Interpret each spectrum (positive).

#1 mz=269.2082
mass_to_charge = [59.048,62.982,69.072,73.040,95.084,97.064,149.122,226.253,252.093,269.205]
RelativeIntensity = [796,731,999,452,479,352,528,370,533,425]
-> No annotation.

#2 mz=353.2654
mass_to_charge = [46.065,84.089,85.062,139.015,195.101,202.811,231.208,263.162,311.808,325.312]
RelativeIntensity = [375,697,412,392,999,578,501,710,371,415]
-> By mass alone: 46.065 C2H8N+.

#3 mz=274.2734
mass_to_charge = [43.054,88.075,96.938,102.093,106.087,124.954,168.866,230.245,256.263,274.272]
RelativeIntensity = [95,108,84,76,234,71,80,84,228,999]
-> [M+H]+ of C16H35NO2; a weak lead is Lauryldiethanolamine, CCCCCCCCCCCCN(CCO)CCO or something close to it. Likely class: Organonitrogen compounds. (p = 0.58).
Candidates, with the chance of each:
- 0.58 Lauryldiethanolamine, CCCCCCCCCCCCN(CCO)CCO as [M+H]+
- 0.28 Palmitic acid, CCCCCCCCCCCCCCCC(=O)O as [M+NH4]+
- 0.14 none of these
Peak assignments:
- m/z 43.054 C3H7+
- m/z 88.075 C4H10NO+
- m/z 106.087 C4H12NO2+
- m/z 256.263 C16H34NO+
- m/z 274.272 C16H36NO2+ precursor

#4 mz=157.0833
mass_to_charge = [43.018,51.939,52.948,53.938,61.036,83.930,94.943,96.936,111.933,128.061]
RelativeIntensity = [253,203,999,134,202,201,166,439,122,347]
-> Reads as inorganic or metal-containing ion. (p = 0.80).

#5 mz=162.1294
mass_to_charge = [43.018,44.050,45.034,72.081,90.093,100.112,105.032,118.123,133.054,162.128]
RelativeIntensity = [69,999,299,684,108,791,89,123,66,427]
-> By mass alone: 100.112 C6H14N+, 72.081 C4H10N+, 44.050 C2H6N+.

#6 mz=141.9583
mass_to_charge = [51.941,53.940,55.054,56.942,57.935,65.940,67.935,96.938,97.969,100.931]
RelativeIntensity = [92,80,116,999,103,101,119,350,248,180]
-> Reads as inorganic or metal-containing ion. (p = 0.80).

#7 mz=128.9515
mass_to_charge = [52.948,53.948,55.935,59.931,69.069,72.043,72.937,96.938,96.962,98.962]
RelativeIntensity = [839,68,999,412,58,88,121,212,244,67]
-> Reads as inorganic or metal-containing ion. (p = 0.80).

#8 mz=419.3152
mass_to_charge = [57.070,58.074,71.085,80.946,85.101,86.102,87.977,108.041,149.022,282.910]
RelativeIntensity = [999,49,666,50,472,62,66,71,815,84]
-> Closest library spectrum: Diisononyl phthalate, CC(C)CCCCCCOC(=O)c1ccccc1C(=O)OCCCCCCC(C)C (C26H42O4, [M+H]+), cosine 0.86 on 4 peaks; too weak to name it. Formula candidates: C26H43O4+ (score 0.68, explains 62%). If right, neutral C26H42O4, [M+H]+. Assuming C26H43O4+: assigned ions: 149.022 C8H5O3+, 85.101 C6H13+, 71.085 C5H11+, 57.070 C4H9+.

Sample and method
Sample origin: Homo sapiens
MS platform: 6545 Q-TOF LC/MS
Study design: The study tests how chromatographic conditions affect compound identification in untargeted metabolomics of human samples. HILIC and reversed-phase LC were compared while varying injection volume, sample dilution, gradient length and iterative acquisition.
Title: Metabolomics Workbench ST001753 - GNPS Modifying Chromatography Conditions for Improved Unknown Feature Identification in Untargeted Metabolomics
Tags: GNPS
